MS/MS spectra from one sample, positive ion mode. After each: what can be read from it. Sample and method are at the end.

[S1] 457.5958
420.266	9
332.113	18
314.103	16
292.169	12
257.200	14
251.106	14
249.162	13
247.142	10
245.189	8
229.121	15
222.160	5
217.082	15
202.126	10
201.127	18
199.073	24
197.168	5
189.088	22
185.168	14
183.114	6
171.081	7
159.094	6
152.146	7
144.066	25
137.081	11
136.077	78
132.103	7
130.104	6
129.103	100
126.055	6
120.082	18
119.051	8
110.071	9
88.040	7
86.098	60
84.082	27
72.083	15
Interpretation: Low-mass fragments fit 144.066 C6H10NO3+, 132.103 C6H14NO2+, 126.055 C6H8NO2+, 88.040 C3H6NO2+. Formula: undetermined. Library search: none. It comes off at 214 s.

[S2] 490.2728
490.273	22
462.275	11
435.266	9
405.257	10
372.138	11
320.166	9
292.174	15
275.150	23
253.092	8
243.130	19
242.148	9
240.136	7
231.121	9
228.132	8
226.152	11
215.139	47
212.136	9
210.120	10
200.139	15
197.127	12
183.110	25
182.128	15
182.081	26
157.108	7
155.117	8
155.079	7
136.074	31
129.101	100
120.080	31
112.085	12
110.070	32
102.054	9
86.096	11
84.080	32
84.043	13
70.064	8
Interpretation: Mass differences fit CO to 462.275. Low-mass fragments fit 102.054 C4H8NO2+, 86.096 C5H12N+, 84.080 C5H10N+, 70.064 C4H8N+. Formula: undetermined. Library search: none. It comes off at 167 s.

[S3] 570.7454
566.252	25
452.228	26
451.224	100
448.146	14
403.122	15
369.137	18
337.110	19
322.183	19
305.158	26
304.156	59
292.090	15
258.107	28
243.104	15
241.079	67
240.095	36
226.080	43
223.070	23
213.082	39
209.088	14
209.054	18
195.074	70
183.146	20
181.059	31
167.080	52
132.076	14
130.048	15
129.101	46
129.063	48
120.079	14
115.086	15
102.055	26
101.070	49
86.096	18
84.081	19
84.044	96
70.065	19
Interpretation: Low-mass fragments fit 115.086 C5H11N2O+, 102.055 C4H8NO2+, 101.070 C4H9N2O+, 86.096 C5H12N+, 84.081 C5H10N+, 84.044 C4H6NO+, 70.065 C4H8N+. Formula: undetermined. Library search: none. It comes off at 165 s.

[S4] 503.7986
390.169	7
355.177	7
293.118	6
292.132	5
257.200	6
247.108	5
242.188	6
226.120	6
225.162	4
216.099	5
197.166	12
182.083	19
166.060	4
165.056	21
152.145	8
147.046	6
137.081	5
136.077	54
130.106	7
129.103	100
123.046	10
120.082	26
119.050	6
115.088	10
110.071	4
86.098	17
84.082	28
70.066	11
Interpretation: Low-mass fragments fit 86.098 C5H12N+. Formula: undetermined. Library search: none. It comes off at 194 s.

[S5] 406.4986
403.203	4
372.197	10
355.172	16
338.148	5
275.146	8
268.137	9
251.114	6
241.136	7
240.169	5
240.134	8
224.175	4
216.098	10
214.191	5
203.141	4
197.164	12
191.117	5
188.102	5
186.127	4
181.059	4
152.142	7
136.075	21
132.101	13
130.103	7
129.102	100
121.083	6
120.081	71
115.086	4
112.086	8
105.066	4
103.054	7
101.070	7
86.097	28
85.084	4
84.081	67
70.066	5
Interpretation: Low-mass fragments fit 103.054 C8H7+, 101.070 C4H9N2O+, 86.097 C5H12N+, 84.081 C5H10N+, 70.066 C4H8N+. Formula: undetermined. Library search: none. It comes off at 180 s.

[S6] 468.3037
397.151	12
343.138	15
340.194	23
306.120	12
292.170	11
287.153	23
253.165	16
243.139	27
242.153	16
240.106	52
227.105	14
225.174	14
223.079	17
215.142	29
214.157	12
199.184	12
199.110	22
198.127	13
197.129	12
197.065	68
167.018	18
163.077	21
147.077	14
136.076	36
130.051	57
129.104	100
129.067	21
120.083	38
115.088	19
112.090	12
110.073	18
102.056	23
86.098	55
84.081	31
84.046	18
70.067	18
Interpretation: Low-mass fragments fit 136.076 C8H10NO+, 84.081 C5H10N+. Formula: undetermined. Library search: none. It comes off at 211 s.

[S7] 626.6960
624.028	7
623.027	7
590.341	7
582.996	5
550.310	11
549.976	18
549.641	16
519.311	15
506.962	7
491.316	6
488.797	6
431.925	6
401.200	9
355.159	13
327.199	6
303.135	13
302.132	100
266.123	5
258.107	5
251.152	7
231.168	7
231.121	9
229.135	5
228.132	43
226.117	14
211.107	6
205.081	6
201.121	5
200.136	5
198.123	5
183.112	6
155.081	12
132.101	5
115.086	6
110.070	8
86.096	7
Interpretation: Low-mass fragments fit 115.086 C5H11N2O+, 86.096 C5H12N+. Formula: undetermined. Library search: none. It comes off at 172 s.

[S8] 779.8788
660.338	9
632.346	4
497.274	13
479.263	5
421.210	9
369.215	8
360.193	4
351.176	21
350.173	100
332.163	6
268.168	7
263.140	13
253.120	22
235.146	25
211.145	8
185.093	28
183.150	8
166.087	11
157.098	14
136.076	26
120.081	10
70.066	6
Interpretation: Low-mass fragments fit 136.076 C8H10NO+. Formula: undetermined. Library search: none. It comes off at 225 s.

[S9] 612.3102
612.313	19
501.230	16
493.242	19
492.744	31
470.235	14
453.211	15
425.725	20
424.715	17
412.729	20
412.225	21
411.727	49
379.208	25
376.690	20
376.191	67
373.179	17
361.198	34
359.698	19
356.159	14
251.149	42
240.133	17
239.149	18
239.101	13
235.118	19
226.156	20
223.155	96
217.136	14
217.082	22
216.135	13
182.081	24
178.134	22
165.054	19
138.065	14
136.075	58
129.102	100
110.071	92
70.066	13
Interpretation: Formula: undetermined. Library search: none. It comes off at 182 s.

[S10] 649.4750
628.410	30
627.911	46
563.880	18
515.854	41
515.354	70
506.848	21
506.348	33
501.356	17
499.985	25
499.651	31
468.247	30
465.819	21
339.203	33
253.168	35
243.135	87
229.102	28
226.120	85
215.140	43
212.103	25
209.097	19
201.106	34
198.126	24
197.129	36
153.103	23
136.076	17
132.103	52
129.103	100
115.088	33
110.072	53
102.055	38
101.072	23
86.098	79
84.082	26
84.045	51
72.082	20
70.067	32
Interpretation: Low-mass fragments fit 136.076 C8H10NO+, 132.103 C6H14NO2+, 115.088 C5H11N2O+, 102.055 C4H8NO2+, 101.072 C4H9N2O+, 86.098 C5H12N+, 84.045 C4H6NO+, 72.082 C4H10N+. Formula: undetermined. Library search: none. It comes off at 225 s.

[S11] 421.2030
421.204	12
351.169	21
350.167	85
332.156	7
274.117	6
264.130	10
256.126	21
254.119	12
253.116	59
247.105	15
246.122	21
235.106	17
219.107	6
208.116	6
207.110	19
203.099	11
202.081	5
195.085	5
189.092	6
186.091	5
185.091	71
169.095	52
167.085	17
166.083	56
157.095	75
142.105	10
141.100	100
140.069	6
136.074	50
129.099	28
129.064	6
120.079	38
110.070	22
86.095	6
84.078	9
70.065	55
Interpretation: Low-mass fragments fit 86.095 C5H12N+, 70.065 C4H8N+. Formula: undetermined. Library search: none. It comes off at 162 s.

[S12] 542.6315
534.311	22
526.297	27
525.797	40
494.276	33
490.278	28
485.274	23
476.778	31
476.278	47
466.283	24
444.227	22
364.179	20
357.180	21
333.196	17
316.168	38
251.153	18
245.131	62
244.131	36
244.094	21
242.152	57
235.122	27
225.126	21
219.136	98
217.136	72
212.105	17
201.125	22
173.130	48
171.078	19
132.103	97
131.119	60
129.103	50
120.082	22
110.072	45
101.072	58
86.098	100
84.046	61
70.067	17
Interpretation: Low-mass fragments fit 132.103 C6H14NO2+, 131.119 C6H15N2O+. Formula: undetermined. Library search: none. It comes off at 194 s.

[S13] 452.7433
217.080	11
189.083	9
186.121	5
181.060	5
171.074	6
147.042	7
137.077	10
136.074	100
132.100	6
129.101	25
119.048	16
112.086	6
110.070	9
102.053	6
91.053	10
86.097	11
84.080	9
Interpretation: Low-mass fragments fit 86.097 C5H12N+, 84.080 C5H10N+. Formula: undetermined. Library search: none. It comes off at 166 s.

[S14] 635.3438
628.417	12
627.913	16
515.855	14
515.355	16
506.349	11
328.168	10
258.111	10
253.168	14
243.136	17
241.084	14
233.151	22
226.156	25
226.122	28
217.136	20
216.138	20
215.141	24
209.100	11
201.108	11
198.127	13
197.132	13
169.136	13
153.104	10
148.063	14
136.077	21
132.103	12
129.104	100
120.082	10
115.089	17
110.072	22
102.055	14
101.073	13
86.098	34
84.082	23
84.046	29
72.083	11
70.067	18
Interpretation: Low-mass fragments fit 132.103 C6H14NO2+, 102.055 C4H8NO2+. Formula: undetermined. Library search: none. It comes off at 219 s.

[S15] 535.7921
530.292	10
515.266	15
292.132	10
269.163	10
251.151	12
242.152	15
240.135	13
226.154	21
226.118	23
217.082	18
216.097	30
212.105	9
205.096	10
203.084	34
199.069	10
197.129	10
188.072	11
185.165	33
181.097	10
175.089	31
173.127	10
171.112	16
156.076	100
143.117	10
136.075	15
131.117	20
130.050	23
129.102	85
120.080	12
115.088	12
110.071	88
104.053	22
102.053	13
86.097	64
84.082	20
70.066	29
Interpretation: Low-mass fragments fit 130.050 C5H8NO3+, 115.088 C5H11N2O+, 86.097 C5H12N+, 84.082 C5H10N+, 70.066 C4H8N+. Formula: undetermined. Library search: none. It comes off at 180 s.

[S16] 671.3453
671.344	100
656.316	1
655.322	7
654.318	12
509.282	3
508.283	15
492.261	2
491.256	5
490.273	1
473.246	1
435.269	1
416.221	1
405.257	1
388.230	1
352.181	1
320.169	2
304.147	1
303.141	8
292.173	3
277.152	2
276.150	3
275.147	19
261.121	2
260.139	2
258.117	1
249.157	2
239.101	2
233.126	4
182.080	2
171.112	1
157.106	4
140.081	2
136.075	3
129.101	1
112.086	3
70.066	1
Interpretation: Mass differences fit NH3 to 654.318. Tentative formulas, best first: C38H47N4O7+ 0.35. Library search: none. It comes off at 168 s.

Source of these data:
Species: Mus musculus
Mass spectrometer: impact
Study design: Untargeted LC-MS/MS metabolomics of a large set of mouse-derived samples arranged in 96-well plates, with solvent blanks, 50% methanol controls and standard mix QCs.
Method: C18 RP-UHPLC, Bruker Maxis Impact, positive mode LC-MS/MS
Keywords: GNPS, Metabolomics, mus musculus
